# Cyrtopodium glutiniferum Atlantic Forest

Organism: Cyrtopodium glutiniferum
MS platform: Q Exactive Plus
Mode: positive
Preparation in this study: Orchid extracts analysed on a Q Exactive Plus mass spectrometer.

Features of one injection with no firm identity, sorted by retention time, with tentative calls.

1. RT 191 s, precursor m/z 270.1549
Mz 70.0659 Int 45, Mz 81.0342 Int 100 (C5H5O+), Mz 82.0656 Int 16, Mz 84.0812 Int 11, Mz 85.0291 Int 36 (C4H5O2+), Mz 94.0657 Int 18, Mz 97.0292 Int 23 (C5H5O2+), Mz 107.0497 Int 23 (C7H7O+), Mz 108.0447 Int 20, Mz 110.0605 Int 21, Mz 116.0711 Int 21, Mz 120.0811 Int 11, Mz 122.0604 Int 16, Mz 123.0442 Int 15 (C7H7O2+), Mz 126.0552 Int 38, Mz 127.0395 Int 53 (C6H7O3+), Mz 137.0597 Int 15 (C8H9O2+), Mz 137.0712 Int 20, Mz 138.0552 Int 11, Mz 138.0914 Int 14, Mz 150.0550 Int 14, Mz 156.0773 Int 13, Mz 156.1133 Int 14, Mz 162.0916 Int 41, Mz 164.0707 Int 12, Mz 176.0710 Int 12, Mz 192.0657 Int 12, Mz 192.1021 Int 22, Mz 204.0667 Int 11, Mz 205.0978 Int 55, Mz 210.1130 Int 39, Mz 224.0921 Int 14, Mz 234.0768 Int 18, Mz 252.0864 Int 30, Mz 253.1192 Int 29, Mz 254.1031 Int 21
Ion formula C10H24NO7+; adduct and structure open. A better scan would help confirm this. Confidence 0.94.

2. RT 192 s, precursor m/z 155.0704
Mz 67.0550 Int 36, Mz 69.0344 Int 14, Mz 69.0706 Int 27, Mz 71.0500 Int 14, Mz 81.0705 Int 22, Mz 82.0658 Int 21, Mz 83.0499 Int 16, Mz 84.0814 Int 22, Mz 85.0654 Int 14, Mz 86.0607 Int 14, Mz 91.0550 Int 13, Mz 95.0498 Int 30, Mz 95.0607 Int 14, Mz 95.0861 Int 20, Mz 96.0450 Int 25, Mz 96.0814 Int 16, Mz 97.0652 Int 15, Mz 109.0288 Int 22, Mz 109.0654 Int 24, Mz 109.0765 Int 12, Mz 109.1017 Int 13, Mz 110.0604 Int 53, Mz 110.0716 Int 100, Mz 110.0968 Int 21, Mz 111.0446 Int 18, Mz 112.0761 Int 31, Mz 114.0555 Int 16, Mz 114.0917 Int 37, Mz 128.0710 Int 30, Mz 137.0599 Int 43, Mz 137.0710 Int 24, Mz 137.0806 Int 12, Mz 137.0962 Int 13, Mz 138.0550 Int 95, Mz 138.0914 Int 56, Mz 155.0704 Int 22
Neutral losses: H2O to 137.0599, CH2O2 to 109.0654, C2H4O2 to 95.0498, C3H2O3 to 69.0706. By mass alone: 114.0555 C5H8NO2+, 111.0446 C6H7O2+, 110.0716 C5H8N3+, 110.0604 C6H8NO+, 109.0765 C6H9N2+, 109.0654 C7H9O+, 109.0288 C6H5O2+, 97.0652 C6H9O+, 96.0450 C5H6NO+, 95.0861 C7H11+, 95.0607 C5H7N2+, 95.0498 C6H7O+, 91.0550 C7H7+, 86.0607 C4H8NO+, 85.0654 C5H9O+, 83.0499 C5H7O+, 82.0658 C5H8N+, 81.0705 C6H9+, 69.0706 C5H9+. Often a marker: 110.0716 (histidine immonium); isomers are possible.

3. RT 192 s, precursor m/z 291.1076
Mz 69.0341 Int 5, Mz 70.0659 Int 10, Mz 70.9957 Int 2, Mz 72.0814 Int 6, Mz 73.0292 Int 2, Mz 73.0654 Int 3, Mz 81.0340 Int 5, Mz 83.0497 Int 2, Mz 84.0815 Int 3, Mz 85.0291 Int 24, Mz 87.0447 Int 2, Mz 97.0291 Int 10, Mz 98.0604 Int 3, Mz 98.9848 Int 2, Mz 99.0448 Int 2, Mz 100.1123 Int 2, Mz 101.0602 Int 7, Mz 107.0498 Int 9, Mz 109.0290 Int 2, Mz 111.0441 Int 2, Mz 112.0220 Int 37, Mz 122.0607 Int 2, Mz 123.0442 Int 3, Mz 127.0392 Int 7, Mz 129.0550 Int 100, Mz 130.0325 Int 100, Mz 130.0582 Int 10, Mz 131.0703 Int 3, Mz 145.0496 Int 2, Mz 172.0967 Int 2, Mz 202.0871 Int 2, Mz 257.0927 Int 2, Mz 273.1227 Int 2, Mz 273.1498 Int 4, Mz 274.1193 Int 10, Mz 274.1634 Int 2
Neutral losses: C6H10O5 to 129.0550. By mass alone: 129.0550 C6H9O3+, 127.0392 C6H7O3+, 107.0498 C7H7O+, 101.0602 C5H9O2+, 97.0291 C5H5O2+, 85.0291 C4H5O2+, 81.0340 C5H5O+, 72.0814 C4H10N+, 70.0659 C4H8N+, 69.0341 C4H5O+.

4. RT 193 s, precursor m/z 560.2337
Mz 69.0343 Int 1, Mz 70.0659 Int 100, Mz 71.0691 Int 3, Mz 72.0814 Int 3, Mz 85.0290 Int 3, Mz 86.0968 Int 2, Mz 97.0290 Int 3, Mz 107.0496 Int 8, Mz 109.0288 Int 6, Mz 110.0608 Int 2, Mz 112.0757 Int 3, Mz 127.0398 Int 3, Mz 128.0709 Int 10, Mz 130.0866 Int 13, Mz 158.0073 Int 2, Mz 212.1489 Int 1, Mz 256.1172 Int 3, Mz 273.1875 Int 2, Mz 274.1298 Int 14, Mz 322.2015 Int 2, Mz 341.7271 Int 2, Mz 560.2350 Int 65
By mass alone: 130.0866 C6H12NO2+, 128.0709 C6H10NO2+, 109.0288 C6H5O2+, 107.0496 C7H7O+.

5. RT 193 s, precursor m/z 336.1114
Mz 67.0548 Int 4, Mz 70.0659 Int 9 (C4H8N+), Mz 76.0223 Int 6 (C2H6NS+), Mz 79.0550 Int 26 (C6H7+), Mz 81.0704 Int 4, Mz 85.0654 Int 6 (C5H9O+), Mz 86.0607 Int 5 (C4H8NO+), Mz 88.0400 Int 5 (C3H6NO2+), Mz 91.0549 Int 29 (C7H7+), Mz 95.0497 Int 8 (C6H7O+), Mz 97.0654 Int 21 (C6H9O+), Mz 105.0006 Int 3, Mz 107.0496 Int 21 (C7H7O+), Mz 109.0656 Int 5 (C7H9O+), Mz 122.0275 Int 36 (C3H8NO2S+), Mz 123.0441 Int 3, Mz 127.0757 Int 6 (C7H11O2+), Mz 135.0441 Int 6 (C8H7O2+), Mz 136.0757 Int 4, Mz 137.0600 Int 8 (C8H9O2+), Mz 139.0752 Int 4, Mz 151.0756 Int 10 (C9H11O2+), Mz 153.0548 Int 14 (C8H9O3+), Mz 155.0705 Int 100 (C8H11O3+), Mz 156.0740 Int 11, Mz 167.0706 Int 14 (C9H11O3+), Mz 169.0859 Int 5 (C9H13O3+), Mz 173.0922 Int 5, Mz 185.0810 Int 7 (C9H13O4+), Mz 197.0811 Int 10 (C10H13O4+), Mz 215.0927 Int 5 (C10H15O5+), Mz 259.1092 Int 4, Mz 273.1233 Int 4, Mz 291.1327 Int 4, Mz 319.1293 Int 16, Mz 336.1113 Int 52 (C13H22NO7S+ (precursor))
Likely formula C13H21NO7S ([M+H]+, ion C13H22NO7S+). Confidence 0.84.

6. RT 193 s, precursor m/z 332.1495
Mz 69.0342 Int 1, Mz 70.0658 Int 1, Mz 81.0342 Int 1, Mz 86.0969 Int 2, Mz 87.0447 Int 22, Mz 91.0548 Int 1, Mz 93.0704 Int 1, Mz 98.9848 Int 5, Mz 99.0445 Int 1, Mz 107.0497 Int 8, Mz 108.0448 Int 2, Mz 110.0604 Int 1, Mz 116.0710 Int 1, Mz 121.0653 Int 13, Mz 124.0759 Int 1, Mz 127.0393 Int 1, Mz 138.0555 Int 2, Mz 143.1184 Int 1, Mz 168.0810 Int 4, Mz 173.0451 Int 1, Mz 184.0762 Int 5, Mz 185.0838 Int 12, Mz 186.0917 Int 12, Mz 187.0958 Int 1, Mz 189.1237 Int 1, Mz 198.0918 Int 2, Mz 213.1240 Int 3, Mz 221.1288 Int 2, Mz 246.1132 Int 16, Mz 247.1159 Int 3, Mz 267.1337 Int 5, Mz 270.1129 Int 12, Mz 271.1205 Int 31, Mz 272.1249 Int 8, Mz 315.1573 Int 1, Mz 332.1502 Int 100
Neutral losses: C6H10O4 to 186.0917. By mass alone: 138.0555 C7H8NO2+, 121.0653 C8H9O+, 108.0448 C6H6NO+, 107.0497 C7H7O+, 87.0447 C4H7O2+, 86.0969 C5H12N+.

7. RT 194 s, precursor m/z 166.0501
Mz 79.0549 Int 5 (C6H7+ (loss of C2HNO3)), Mz 80.0502 Int 13 (C5H6N+ (loss of C3H2O3)), Mz 81.0343 Int 3, Mz 81.0707 Int 3, Mz 84.9603 Int 8, Mz 87.0447 Int 3, Mz 91.0548 Int 3, Mz 93.0705 Int 6, Mz 94.0292 Int 5 (C5H4NO+ (loss of C3H4O2)), Mz 102.9709 Int 3, Mz 104.0138 Int 4, Mz 107.0498 Int 5 (C7H7O+ (loss of CHNO2)), Mz 107.0608 Int 4, Mz 107.0861 Int 4, Mz 108.0449 Int 83 (C6H6NO+ (loss of C2H2O2)), Mz 109.0478 Int 6, Mz 112.0397 Int 5 (C5H6NO2+ (loss of C3H2O)), Mz 120.0812 Int 13, Mz 120.9814 Int 5, Mz 121.0653 Int 14, Mz 121.0764 Int 8, Mz 121.1016 Int 7, Mz 122.0605 Int 3, Mz 123.0446 Int 6 (C7H7O2+ (loss of HNCO)), Mz 125.0601 Int 5, Mz 126.0555 Int 3, Mz 138.0553 Int 20 (C7H8NO2+ (loss of CO)), Mz 138.0917 Int 6, Mz 140.0345 Int 100 (C6H6NO3+ (loss of C2H2)), Mz 148.0759 Int 5, Mz 149.0237 Int 7 (C8H5O3+ (loss of NH3)), Mz 149.0600 Int 5, Mz 149.0714 Int 10, Mz 149.1078 Int 3, Mz 153.0409 Int 3, Mz 166.0515 Int 9 (C8H8NO3+ (precursor))
Likely formula C8H7NO3 ([M+H]+, ion C8H8NO3+). Confidence 0.70.

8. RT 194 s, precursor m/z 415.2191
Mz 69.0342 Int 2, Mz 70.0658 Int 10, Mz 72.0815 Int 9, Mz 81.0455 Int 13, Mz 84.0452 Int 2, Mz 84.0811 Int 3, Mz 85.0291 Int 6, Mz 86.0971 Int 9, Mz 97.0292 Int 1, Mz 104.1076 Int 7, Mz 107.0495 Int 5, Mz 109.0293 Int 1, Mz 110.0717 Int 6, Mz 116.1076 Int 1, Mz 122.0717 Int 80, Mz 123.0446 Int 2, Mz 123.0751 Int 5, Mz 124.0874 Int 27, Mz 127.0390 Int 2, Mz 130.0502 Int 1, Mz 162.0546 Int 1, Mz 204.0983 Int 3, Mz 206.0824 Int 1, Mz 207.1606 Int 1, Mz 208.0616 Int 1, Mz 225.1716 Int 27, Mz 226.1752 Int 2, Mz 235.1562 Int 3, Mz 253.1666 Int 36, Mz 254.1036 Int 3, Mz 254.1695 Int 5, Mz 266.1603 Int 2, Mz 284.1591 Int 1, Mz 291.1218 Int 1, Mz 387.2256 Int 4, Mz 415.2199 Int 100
Formula candidates: C18H31N4O7+ (score 0.41, explains 93%). Neutral losses: C6H10O5 to 253.1666. By mass alone: 124.0874 C6H10N3+, 122.0717 C6H8N3+, 110.0717 C5H8N3+, 107.0495 C7H7O+, 104.1076 C5H14NO+, 86.0971 C5H12N+, 85.0291 C4H5O2+, 81.0455 C4H5N2+, 72.0815 C4H10N+, 70.0658 C4H8N+.
